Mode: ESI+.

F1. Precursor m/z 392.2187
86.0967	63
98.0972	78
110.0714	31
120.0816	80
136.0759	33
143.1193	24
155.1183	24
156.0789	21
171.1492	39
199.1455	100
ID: Tentative formulas, best first: C20H30N3O5+, score 0.15. Low-mass fragments fit 143.1193 C7H15N2O+, 120.0816 C8H10N+, 98.0972 C6H12N+, 86.0967 C5H12N+. Commonly read as 120.0816 (phenylalanine immonium), 86.0967 (leucine or isoleucine immonium), though other structures fit. Retention 3.3 min.

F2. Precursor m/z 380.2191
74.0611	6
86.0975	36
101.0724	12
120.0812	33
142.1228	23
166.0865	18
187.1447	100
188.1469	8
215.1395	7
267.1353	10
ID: [M+H]+ of C19H29N3O5; a weak lead is Thr-Ile-Phe, CCC(C)C(NC(=O)C(N)C(C)O)C(=O)NC(Cc1ccccc1)C(=O)O or something close to it. Class: Polypeptides. Estimated probability 0.52. Retention 3.4 min.
Candidates for C19H29N3O5 [M+H]+, with the chance of each: Thr-Ile-Phe, CCC(C)C(NC(=O)C(N)C(C)O)C(=O)NC(Cc1ccccc1)C(=O)O: 0.44; Thr-Leu-Phe, CC(C)CC(NC(=O)C(N)C(C)O)C(=O)NC(Cc1ccccc1)C(=O)O: 0.07; other: 0.49
Peak formulas, by exact mass: m/z 74.0611 C3H8NO+; m/z 86.0975 C5H12N+; m/z 101.0724 C4H9N2O+; m/z 120.0812 C8H10N+; m/z 142.1228 C8H16NO+; m/z 166.0865 C9H12NO2+; m/z 187.1447 C9H19N2O2+; m/z 215.1395 C10H19N2O3+; m/z 267.1353 C13H19N2O4+

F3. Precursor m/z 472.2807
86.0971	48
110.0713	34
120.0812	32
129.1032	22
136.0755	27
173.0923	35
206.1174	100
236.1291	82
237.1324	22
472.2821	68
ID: Likely formula C26H37N3O5 ([M+H]+, ion C26H38N3O5+). Class: Phenols. A better scan would help confirm this. Estimated probability 0.88. Retention 3.4 min.
Candidates for C26H37N3O5 [M+H]+, with the chance of each: COc1cc(CCC(=O)NCCCN(CCCCN)C(=O)CCc2ccc(O)cc2)ccc1O (in silico): 0.11; COc1cc(CCC(=O)N(CCCCN)CCCNC(=O)CCc2ccc(O)cc2)ccc1O (in silico): 0.04; other: 0.85
Peak formulas, by exact mass: m/z 86.0971 C5H12N+; m/z 110.0713 C5H8N3+; m/z 120.0812 C8H10N+; m/z 129.1032 C6H13N2O+; m/z 136.0755 C8H10NO+; m/z 173.0923 C7H13N2O3+; m/z 206.1174 C12H16NO2+; m/z 236.1291 C13H18NO3+; m/z 472.2821 C26H38N3O5+ precursor

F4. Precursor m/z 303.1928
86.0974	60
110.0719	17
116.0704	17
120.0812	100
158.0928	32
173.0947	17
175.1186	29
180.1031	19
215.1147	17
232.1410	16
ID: Best ion formula, uncertain: C14H27N2O5+. The call may need more than this one scan. Estimated probability 0.56. Retention 3.4 min.
Peak formulas, by exact mass: m/z 86.0974 C5H12N+; m/z 116.0704 C5H10NO2+; m/z 120.0812 C8H10N+

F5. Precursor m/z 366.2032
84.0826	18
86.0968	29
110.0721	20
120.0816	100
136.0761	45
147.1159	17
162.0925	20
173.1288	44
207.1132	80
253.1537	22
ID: Likely formula C18H27N3O5 ([M+H]+, ion C18H28N3O5+). Estimated probability 0.76. Retention 3.4 min.
Candidates for C18H27N3O5 [M+H]+, with the chance of each: Ser-Phe-Leu, CC(C)CC(NC(=O)C(Cc1ccccc1)NC(=O)C(N)CO)C(=O)O: 0.15; Ser-Leu-Phe, CC(C)CC(NC(=O)C(N)CO)C(=O)NC(Cc1ccccc1)C(=O)O: 0.11; Leu-Ser-Phe, CC(C)CC(N)C(=O)NC(CO)C(=O)NC(Cc1ccccc1)C(=O)O: 0.09; Ser-Phe-Ile, CCC(C)C(NC(=O)C(Cc1ccccc1)NC(=O)C(N)CO)C(=O)O: 0.06; Phe-Ser-Ile, CCC(C)C(NC(=O)C(CO)NC(=O)C(N)Cc1ccccc1)C(=O)O: 0.06; other: 0.53
Peak formulas, by exact mass: m/z 86.0968 C5H12N+; m/z 110.0721 C5H8N3+; m/z 120.0816 C8H10N+; m/z 136.0761 C8H10NO+; m/z 147.1159 C11H15+; m/z 162.0925 C10H12NO+; m/z 173.1288 C8H17N2O2+; m/z 207.1132 C11H15N2O2+; m/z 253.1537 C13H21N2O3+

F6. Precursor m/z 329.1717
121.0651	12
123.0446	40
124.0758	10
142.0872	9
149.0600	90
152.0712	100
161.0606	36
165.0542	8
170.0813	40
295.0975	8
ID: Tentative formulas, best first: C15H25N2O6+, score 0.25. Retention 3.4 min.

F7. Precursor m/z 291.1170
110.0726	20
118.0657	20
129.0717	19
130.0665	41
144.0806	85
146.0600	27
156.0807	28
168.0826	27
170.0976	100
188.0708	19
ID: Likely formula C15H18N2O2S ([M+H]+, ion C15H19N2O2S+). Estimated probability 0.84. Retention 3.4 min.
Candidates for C15H18N2O2S [M+H]+, with the chance of each: CSCCC1NC(C(=O)O)Cc2c1[nH]c1ccccc21 (in silico): 0.18; other: 0.82
Peak formulas, by exact mass: m/z 118.0657 C8H8N+; m/z 129.0717 C10H9+; m/z 130.0665 C9H8N+; m/z 144.0806 C10H10N+; m/z 146.0600 C9H8NO+; m/z 156.0807 C11H10N+; m/z 168.0826 C12H10N+; m/z 170.0976 C12H12N+; m/z 188.0708 C11H10NO2+

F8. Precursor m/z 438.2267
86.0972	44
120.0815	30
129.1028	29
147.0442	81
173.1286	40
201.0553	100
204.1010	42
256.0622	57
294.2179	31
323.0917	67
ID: Low-mass fragments fit 120.0815 C8H10N+, 86.0972 C5H12N+. Commonly read as 120.0815 (phenylalanine immonium), 86.0972 (leucine or isoleucine immonium), though other structures fit. Retention 3.4 min.

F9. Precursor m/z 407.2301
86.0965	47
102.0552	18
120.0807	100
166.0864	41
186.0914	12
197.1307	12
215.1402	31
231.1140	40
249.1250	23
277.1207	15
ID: [M+H]+ of C20H30N4O5; a weak lead is Gln-Leu-Phe, CC(C)CC(NC(=O)C(N)CCC(N)=O)C(=O)NC(Cc1ccccc1)C(=O)O or something close to it. Class: Polypeptides. Estimated probability 0.52. Retention 3.4 min.
Peak formulas, by exact mass: m/z 86.0965 C5H12N+; m/z 102.0552 C4H8NO2+; m/z 120.0807 C8H10N+; m/z 166.0864 C9H12NO2+; m/z 186.0914 C12H12NO+; m/z 197.1307 C10H17N2O2+; m/z 215.1402 C10H19N2O3+; m/z 231.1140 C13H15N2O2+; m/z 249.1250 C13H17N2O3+

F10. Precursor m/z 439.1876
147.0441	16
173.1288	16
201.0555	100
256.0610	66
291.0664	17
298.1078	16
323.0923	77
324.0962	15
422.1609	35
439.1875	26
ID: Likely formula C24H26N2O6 ([M+H]+, ion C24H27N2O6+). Estimated probability 0.84. Retention 3.4 min.
Peak formulas, by exact mass: m/z 147.0441 C9H7O2+; m/z 173.1288 C8H17N2O2+; m/z 201.0555 C12H9O3+; m/z 256.0610 C14H10NO4+; m/z 291.0664 C18H11O4+; m/z 298.1078 C17H16NO4+; m/z 323.0923 C19H15O5+; m/z 422.1609 C24H24NO6+ (NH3 lost); m/z 439.1875 C24H27N2O6+ precursor

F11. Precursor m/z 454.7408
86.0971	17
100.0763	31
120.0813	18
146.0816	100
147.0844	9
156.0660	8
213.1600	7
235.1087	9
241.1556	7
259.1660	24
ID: Low-mass fragments fit 146.0816 C6H12NO3+, 120.0813 C8H10N+, 86.0971 C5H12N+. Commonly read as 120.0813 (phenylalanine immonium), 86.0971 (leucine or isoleucine immonium), though other structures fit. Retention 3.5 min.

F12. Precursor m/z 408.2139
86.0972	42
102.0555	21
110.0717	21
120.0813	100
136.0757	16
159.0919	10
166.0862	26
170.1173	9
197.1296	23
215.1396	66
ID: [M+H]+ of C20H29N3O6; a weak lead is Glu-Leu-Phe, CC(C)CC(NC(=O)C(N)CCC(=O)O)C(=O)NC(Cc1ccccc1)C(=O)O or something close to it. Class: Polypeptides. Estimated probability 0.58. Retention 3.5 min.
Candidates for C20H29N3O6 [M+H]+, with the chance of each: Glu-Leu-Phe, CC(C)CC(NC(=O)C(N)CCC(=O)O)C(=O)NC(Cc1ccccc1)C(=O)O: 0.58; Glu-Ile-Phe, CCC(C)C(NC(=O)C(N)CCC(=O)O)C(=O)NC(Cc1ccccc1)C(=O)O: 0.09; other: 0.33
Peak formulas, by exact mass: m/z 86.0972 C5H12N+; m/z 102.0555 C4H8NO2+; m/z 110.0717 C5H8N3+; m/z 120.0813 C8H10N+; m/z 136.0757 C8H10NO+; m/z 159.0919 C10H11N2+; m/z 166.0862 C9H12NO2+; m/z 170.1173 C9H16NO2+; m/z 197.1296 C10H17N2O2+; m/z 215.1396 C10H19N2O3+

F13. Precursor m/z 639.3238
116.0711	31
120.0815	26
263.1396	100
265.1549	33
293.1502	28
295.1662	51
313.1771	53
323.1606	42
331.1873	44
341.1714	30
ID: Best ion formula, uncertain: C30H47N4O11+. Estimated probability 0.64. Retention 3.5 min.
Candidates for C30H46N4O11 [M+H]+, with the chance of each: CC(C)CC(NC(=O)C(NCC(=O)C(O)C(O)C(O)CO)C(C)O)C(=O)NC(Cc1ccccc1)C(=O)N1CCCC1C(=O)O (in silico): 0.14; other: 0.86
Peak formulas, by exact mass: m/z 116.0711 C5H10NO2+; m/z 120.0815 C8H10N+; m/z 263.1396 C14H19N2O3+; m/z 265.1549 C14H21N2O3+; m/z 293.1502 C15H21N2O4+; m/z 295.1662 C15H23N2O4+; m/z 313.1771 C15H25N2O5+; m/z 323.1606 C16H23N2O5+; m/z 331.1873 C15H27N2O6+; m/z 341.1714 C16H25N2O6+

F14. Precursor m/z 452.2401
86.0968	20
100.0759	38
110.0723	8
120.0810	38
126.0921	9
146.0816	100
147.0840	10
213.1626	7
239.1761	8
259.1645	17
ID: Likely formula C22H33N3O7 ([M+H]+, ion C22H34N3O7+). Class: Carboxylic acids and derivatives. A better scan would help confirm this. Estimated probability 0.83. Retention 3.5 min.
Peak formulas, by exact mass: m/z 86.0968 C5H12N+; m/z 100.0759 C5H10NO+; m/z 110.0723 C5H8N3+; m/z 120.0810 C8H10N+; m/z 126.0921 C7H12NO+; m/z 146.0816 C6H12NO3+; m/z 213.1626 C16H21+; m/z 239.1761 C13H23N2O2+; m/z 259.1645 C12H23N2O4+

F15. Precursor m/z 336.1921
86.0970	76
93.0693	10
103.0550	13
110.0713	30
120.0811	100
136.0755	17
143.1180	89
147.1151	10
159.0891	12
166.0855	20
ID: Likely formula C17H25N3O4 ([M+H]+, ion C17H26N3O4+). A better scan would help confirm this. Estimated probability 0.85. Retention 3.5 min.
Candidates for C17H25N3O4 [M+H]+, with the chance of each: Gly-Phe-Leu, CC(C)CC(NC(=O)C(Cc1ccccc1)NC(=O)CN)C(=O)O: 0.06; Gly-Phe-Ile, CCC(C)C(NC(=O)C(Cc1ccccc1)NC(=O)CN)C(=O)O: 0.06; Phe-Gly-Leu, CC(C)CC(NC(=O)CNC(=O)C(N)Cc1ccccc1)C(=O)O: 0.04; Phe-Gly-Ile, CCC(C)C(NC(=O)CNC(=O)C(N)Cc1ccccc1)C(=O)O: 0.03; Gly-Leu-Phe, CC(C)CC(NC(=O)CN)C(=O)NC(Cc1ccccc1)C(=O)O: 0.03; other: 0.78
Peak formulas, by exact mass: m/z 86.0970 C5H12N+; m/z 93.0693 C7H9+; m/z 103.0550 C8H7+; m/z 110.0713 C5H8N3+; m/z 120.0811 C8H10N+; m/z 136.0755 C8H10NO+; m/z 143.1180 C7H15N2O+; m/z 166.0855 C9H12NO2+

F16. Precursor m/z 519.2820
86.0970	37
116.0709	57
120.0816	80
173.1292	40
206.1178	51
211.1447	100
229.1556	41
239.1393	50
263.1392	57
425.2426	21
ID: Likely formula C26H38N4O7 ([M+H]+, ion C26H39N4O7+). Class: Carboxylic acids and derivatives. Estimated probability 0.88. Retention 3.5 min.
Peak formulas, by exact mass: m/z 86.0970 C5H12N+; m/z 116.0709 C5H10NO2+; m/z 120.0816 C8H10N+; m/z 173.1292 C8H17N2O2+; m/z 206.1178 C12H16NO2+; m/z 211.1447 C11H19N2O2+; m/z 229.1556 C11H21N2O3+; m/z 239.1393 C12H19N2O3+; m/z 263.1392 C14H19N2O3+

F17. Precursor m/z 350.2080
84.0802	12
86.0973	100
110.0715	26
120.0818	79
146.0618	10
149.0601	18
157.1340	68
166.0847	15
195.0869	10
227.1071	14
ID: [M+H]+ of C18H27N3O4; a weak lead is Ala-Leu-Phe, CC(C)CC(NC(=O)C(C)N)C(=O)NC(Cc1ccccc1)C(=O)O or something close to it. Estimated probability 0.52. Retention 3.5 min.
Candidates for C18H27N3O4 [M+H]+, with the chance of each: Ala-Leu-Phe, CC(C)CC(NC(=O)C(C)N)C(=O)NC(Cc1ccccc1)C(=O)O: 0.06; Ala-Ile-Phe, CCC(C)C(NC(=O)C(C)N)C(=O)NC(Cc1ccccc1)C(=O)O: 0.05; Ala-Phe-Leu, CC(C)CC(NC(=O)C(Cc1ccccc1)NC(=O)C(C)N)C(=O)O: 0.05; Leu-Ala-Phe, CC(C)CC(N)C(=O)NC(C)C(=O)NC(Cc1ccccc1)C(=O)O: 0.04; other: 0.80
Peak formulas, by exact mass: m/z 84.0802 C5H10N+; m/z 86.0973 C5H12N+; m/z 110.0715 C5H8N3+; m/z 120.0818 C8H10N+; m/z 146.0618 C9H8NO+; m/z 149.0601 C9H9O2+; m/z 157.1340 C8H17N2O+; m/z 227.1071 C15H15O2+

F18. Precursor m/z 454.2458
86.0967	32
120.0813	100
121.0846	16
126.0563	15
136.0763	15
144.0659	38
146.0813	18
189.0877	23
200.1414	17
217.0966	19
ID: Low-mass fragments fit 146.0813 C6H12NO3+, 144.0659 C6H10NO3+, 120.0813 C8H10N+, 86.0967 C5H12N+. Commonly read as 120.0813 (phenylalanine immonium), 86.0967 (leucine or isoleucine immonium), though other structures fit. Retention 3.5 min.

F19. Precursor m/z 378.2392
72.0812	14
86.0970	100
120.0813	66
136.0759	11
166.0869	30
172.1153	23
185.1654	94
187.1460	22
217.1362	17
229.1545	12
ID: [M+H]+ of C20H31N3O4; a weak lead is Val-Ile-Phe, CCC(C)C(NC(=O)C(N)C(C)C)C(=O)NC(Cc1ccccc1)C(=O)O or something close to it. Class: Polypeptides. Estimated probability 0.52. Retention 3.5 min.
Candidates for C20H31N3O4 [M+H]+, with the chance of each: Val-Leu-Phe, CC(C)CC(NC(=O)C(N)C(C)C)C(=O)NC(Cc1ccccc1)C(=O)O: 0.19; Val-Ile-Phe, CCC(C)C(NC(=O)C(N)C(C)C)C(=O)NC(Cc1ccccc1)C(=O)O: 0.08; other: 0.73
Peak formulas, by exact mass: m/z 72.0812 C4H10N+; m/z 86.0970 C5H12N+; m/z 120.0813 C8H10N+; m/z 136.0759 C8H10NO+; m/z 166.0869 C9H12NO2+; m/z 185.1654 C10H21N2O+; m/z 187.1460 C9H19N2O2+; m/z 229.1545 C11H21N2O3+

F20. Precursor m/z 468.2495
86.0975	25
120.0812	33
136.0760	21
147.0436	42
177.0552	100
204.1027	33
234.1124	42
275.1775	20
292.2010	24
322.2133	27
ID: [M+H]+ of C26H33N3O5; a weak lead is COc1cc(C=CC(=O)NCCCCNCCCNC(=O)C=Cc2ccc(O)cc2)ccc1O or something close to it. Estimated probability 0.52. Retention 3.6 min.
Candidates for C26H33N3O5 [M+H]+, with the chance of each: COc1cc(C=CC(=O)NCCCCNCCCNC(=O)C=Cc2ccc(O)cc2)ccc1O: 0.06; COc1cc(C=CC(=O)NCCCNCCCCNC(=O)C=Cc2ccc(O)cc2)ccc1O: 0.05; COc1cc(C=CC(=O)N(CCCCN)CCCNC(=O)C=Cc2ccc(O)cc2)ccc1O: 0.04; COc1cc(C=CC(=O)N(CCCN)CCCCNC(=O)C=Cc2ccc(O)cc2)ccc1O: 0.04; COc1cc(C=CC(=O)NCCCN(CCCCN)C(=O)C=Cc2ccc(O)cc2)ccc1O: 0.03; other: 0.78
Peak formulas, by exact mass: m/z 86.0975 C5H12N+; m/z 120.0812 C8H10N+; m/z 136.0760 C8H10NO+; m/z 147.0436 C9H7O2+; m/z 177.0552 C10H9O3+; m/z 204.1027 C12H14NO2+; m/z 234.1124 C13H16NO3+; m/z 292.2010 C16H26N3O2+; m/z 322.2133 C17H28N3O3+

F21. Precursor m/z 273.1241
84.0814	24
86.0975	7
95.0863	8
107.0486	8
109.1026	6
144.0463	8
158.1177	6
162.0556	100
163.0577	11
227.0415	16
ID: Tentative formulas, best first: C15H17N2O3+, score 0.60. The first would be C15H16N2O3 as [M+H]+. Under C15H17N2O3+: fragments: 162.0556 C9H8NO2+, 144.0463 C9H6NO+, 109.1026 C8H13+, 107.0486 C7H7O+, 95.0863 C7H11+, 86.0975 C5H12N+, 84.0814 C5H10N+. Retention 3.6 min.

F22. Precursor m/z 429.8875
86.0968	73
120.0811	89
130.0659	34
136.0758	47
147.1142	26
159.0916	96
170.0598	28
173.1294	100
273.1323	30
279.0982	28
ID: Low-mass fragments fit 130.0659 C9H8N+, 120.0811 C8H10N+, 86.0968 C5H12N+. Commonly read as 130.0659 (indole methylene), 120.0811 (phenylalanine immonium), though other structures fit. Retention 3.6 min.

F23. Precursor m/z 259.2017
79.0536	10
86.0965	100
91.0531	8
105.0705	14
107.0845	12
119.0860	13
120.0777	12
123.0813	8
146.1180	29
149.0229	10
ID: Likely formula C13H26N2O3 ([M+H]+, ion C13H27N2O3+). A better scan would help confirm this. Estimated probability 0.79. Retention 3.6 min.
Peak formulas, by exact mass: m/z 79.0536 C6H7+; m/z 86.0965 C5H12N+; m/z 91.0531 C7H7+; m/z 105.0705 C8H9+; m/z 107.0845 C8H11+; m/z 119.0860 C9H11+; m/z 123.0813 C8H11O+; m/z 146.1180 C7H16NO2+

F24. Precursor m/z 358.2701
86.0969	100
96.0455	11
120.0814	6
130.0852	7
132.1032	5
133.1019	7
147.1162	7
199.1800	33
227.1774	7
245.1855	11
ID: Likely formula C18H35N3O4 ([M+H]+, ion C18H36N3O4+). Estimated probability 0.90. Retention 3.6 min.
Candidates for C18H35N3O4 [M+H]+, with the chance of each: Leu-leu-leu, CC(C)CC(N)C(=O)NC(CC(C)C)C(=O)NC(CC(C)C)C(=O)O: 0.15; Ile-Ile-Ile, CCC(C)C(N)C(=O)NC(C(=O)NC(C(=O)O)C(C)CC)C(C)CC: 0.04; other: 0.81
Peak formulas, by exact mass: m/z 86.0969 C5H12N+; m/z 96.0455 C5H6NO+; m/z 120.0814 C8H10N+; m/z 130.0852 C6H12NO2+; m/z 132.1032 C6H14NO2+; m/z 133.1019 C10H13+; m/z 147.1162 C11H15+; m/z 199.1800 C11H23N2O+; m/z 227.1774 C12H23N2O2+; m/z 245.1855 C12H25N2O3+

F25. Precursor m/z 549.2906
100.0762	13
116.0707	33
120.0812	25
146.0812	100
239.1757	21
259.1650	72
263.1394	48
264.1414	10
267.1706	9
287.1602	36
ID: Best ion formula, uncertain: C27H41N4O8+. Estimated probability 0.63. Retention 3.6 min.
Peak formulas, by exact mass: m/z 100.0762 C5H10NO+; m/z 116.0707 C5H10NO2+; m/z 120.0812 C8H10N+; m/z 146.0812 C6H12NO3+; m/z 239.1757 C13H23N2O2+; m/z 259.1650 C12H23N2O4+; m/z 263.1394 C14H19N2O3+; m/z 267.1706 C14H23N2O3+; m/z 287.1602 C13H23N2O5+

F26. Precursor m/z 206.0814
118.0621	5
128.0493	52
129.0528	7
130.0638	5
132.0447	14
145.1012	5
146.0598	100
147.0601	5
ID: [M+H]+ of C11H11NO3; best candidate, uncertain: Methyl oxindole-3-acetate, COC(=O)CC1C(=O)Nc2ccccc21. Class: Indoles and derivatives. Estimated probability 0.68. Retention 3.7 min.
Candidates for C11H11NO3 [M+H]+, with the chance of each: Methyl oxindole-3-acetate, COC(=O)CC1C(=O)Nc2ccccc21: 0.68; 2-(4-oxo-2,3-dihydro-1H-quinolin-2-yl)acetic acid, O=C(O)CC1CC(=O)c2ccccc2N1: 0.04; other: 0.28
Peak formulas, by exact mass: m/z 128.0493 C9H6N+ (C2H6O3 lost); m/z 132.0447 C8H6NO+ (C3H6O2 lost); m/z 146.0598 C9H8NO+ (C2H4O2 lost)

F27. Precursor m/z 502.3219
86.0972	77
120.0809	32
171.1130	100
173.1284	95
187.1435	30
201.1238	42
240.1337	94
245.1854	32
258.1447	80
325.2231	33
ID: Best ion formula, uncertain: C23H44N5O7+. Estimated probability 0.65. Retention 3.7 min.
Peak formulas, by exact mass: m/z 86.0972 C5H12N+; m/z 120.0809 C8H10N+; m/z 171.1130 C8H15N2O2+; m/z 173.1284 C8H17N2O2+; m/z 187.1435 C9H19N2O2+; m/z 201.1238 C9H17N2O3+; m/z 240.1337 C11H18N3O3+; m/z 245.1854 C12H25N2O3+; m/z 258.1447 C11H20N3O4+

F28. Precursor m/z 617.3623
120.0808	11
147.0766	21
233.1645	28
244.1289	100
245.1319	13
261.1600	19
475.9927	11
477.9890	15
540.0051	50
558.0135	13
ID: Likely formula C31H48N6O7 ([M+H]+, ion C31H49N6O7+). Class: Polypeptides. Estimated probability 0.88. Retention 3.7 min.
Peak formulas, by exact mass: m/z 120.0808 C8H10N+; m/z 147.0766 C5H11N2O3+; m/z 233.1645 C14H21N2O+; m/z 244.1289 C10H18N3O4+; m/z 261.1600 C15H21N2O2+

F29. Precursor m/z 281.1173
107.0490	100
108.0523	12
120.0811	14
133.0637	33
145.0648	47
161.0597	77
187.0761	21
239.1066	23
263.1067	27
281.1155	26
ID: Mass differences fit H2O to 263.1067, C2H2O to 239.1066. Low-mass fragments fit 120.0811 C8H10N+. Retention 3.7 min.

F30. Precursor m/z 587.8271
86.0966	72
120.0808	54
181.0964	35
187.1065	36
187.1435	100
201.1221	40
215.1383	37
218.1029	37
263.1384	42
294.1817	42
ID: Low-mass fragments fit 86.0966 C5H12N+. Commonly read as 86.0966 (leucine or isoleucine immonium), though other structures fit. Retention 3.7 min.

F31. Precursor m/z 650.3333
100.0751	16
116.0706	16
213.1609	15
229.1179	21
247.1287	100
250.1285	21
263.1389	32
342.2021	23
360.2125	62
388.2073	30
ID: Likely formula C31H47N5O10 ([M+H]+, ion C31H48N5O10+). Class: Carboxylic acids and derivatives. Estimated probability 0.80. Retention 3.7 min.
Peak formulas, by exact mass: m/z 100.0751 C5H10NO+; m/z 116.0706 C5H10NO2+; m/z 213.1609 C11H21N2O2+; m/z 229.1179 C10H17N2O4+; m/z 247.1287 C10H19N2O5+; m/z 263.1389 C14H19N2O3+

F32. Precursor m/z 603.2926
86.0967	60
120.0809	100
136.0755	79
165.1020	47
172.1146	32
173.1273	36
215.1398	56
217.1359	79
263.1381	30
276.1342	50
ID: Low-mass fragments fit 86.0967 C5H12N+. Commonly read as 86.0967 (leucine or isoleucine immonium), though other structures fit. Retention 3.8 min.

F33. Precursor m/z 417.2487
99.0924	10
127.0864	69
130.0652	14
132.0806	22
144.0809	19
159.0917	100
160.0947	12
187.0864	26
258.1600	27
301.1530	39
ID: Likely formula C22H32N4O4 ([M+H]+, ion C22H33N4O4+). Class: Polypeptides. Estimated probability 1.00. Retention 3.8 min.
Candidates for C22H32N4O4 [M+H]+, with the chance of each: CC(C)CC(NC(=O)C(Cc1c[nH]c2ccccc12)NC(=O)C(N)C(C)C)C(=O)O: 0.08; CCC(C)C(NC(=O)C(Cc1c[nH]c2ccccc12)NC(=O)C(N)C(C)C)C(=O)O: 0.05; other: 0.87
Peak formulas, by exact mass: m/z 99.0924 C5H11N2+; m/z 127.0864 C6H11N2O+; m/z 130.0652 C9H8N+; m/z 132.0806 C9H10N+; m/z 144.0809 C10H10N+; m/z 159.0917 C10H11N2+; m/z 187.0864 C11H11N2O+; m/z 258.1600 C15H20N3O+; m/z 301.1530 C17H21N2O3+

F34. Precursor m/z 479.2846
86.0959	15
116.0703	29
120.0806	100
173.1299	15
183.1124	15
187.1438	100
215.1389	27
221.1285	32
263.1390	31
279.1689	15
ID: Low-mass fragments fit 116.0703 C5H10NO2+, 86.0959 C5H12N+. Commonly read as 86.0959 (leucine or isoleucine immonium), though other structures fit. Retention 3.8 min.

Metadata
Organism: Mus musculus
MS platform: maXis
Study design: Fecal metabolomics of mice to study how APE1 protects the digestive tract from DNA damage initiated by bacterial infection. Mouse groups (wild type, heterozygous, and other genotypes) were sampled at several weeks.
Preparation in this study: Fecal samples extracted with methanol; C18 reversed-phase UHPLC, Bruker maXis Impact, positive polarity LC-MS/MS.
Extract: methanol
Material: feces
Method: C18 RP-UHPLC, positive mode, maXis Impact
Title: SEED Mouse Fecal
